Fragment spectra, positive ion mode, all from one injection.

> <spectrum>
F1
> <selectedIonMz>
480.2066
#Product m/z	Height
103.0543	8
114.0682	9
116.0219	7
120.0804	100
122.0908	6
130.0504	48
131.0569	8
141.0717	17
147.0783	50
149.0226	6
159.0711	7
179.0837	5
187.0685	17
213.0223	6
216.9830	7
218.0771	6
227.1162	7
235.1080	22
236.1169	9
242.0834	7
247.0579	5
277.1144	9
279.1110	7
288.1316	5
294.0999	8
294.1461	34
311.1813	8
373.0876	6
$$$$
By mass alone: 120.0804 C8H10N+, 103.0543 C8H7+. RT = 54 s

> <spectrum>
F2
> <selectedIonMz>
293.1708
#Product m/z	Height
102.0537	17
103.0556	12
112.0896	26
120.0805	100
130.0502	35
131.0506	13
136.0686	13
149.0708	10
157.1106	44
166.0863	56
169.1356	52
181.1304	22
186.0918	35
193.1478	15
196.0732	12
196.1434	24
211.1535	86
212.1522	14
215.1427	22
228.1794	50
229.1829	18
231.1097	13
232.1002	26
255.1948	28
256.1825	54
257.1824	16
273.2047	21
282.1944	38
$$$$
By mass alone: 102.0537 C4H8NO2+. RT = 89 s

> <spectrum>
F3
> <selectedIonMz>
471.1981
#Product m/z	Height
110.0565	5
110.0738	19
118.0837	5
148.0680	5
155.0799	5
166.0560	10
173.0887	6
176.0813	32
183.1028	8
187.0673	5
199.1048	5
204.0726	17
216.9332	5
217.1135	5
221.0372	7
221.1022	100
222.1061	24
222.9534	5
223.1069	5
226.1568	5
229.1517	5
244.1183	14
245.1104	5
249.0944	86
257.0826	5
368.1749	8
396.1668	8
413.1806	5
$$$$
Ion formula probably C22H27N6O6+. RT = 136 s.
Candidates for C22H26N6O6 [M+H]+, with the chance of each: O=C(O)CNC(=O)C(Cc1ccccc1)NC(=O)C(Cc1cnc[nH]1)NC(=O)C1CCC(=O)N1 (in silico): 12%; other: 88%
Annotated peaks: 155.0799: C7H11N2O2+; 176.0813: C9H10N3O+; 204.0726: C5H10N5O4+; 226.1568: C16H20N+; 396.1668: C20H22N5O4+; 413.1806: C21H25N4O5+

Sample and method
Source given for the study: animalia
MS platform: maXis
Preparation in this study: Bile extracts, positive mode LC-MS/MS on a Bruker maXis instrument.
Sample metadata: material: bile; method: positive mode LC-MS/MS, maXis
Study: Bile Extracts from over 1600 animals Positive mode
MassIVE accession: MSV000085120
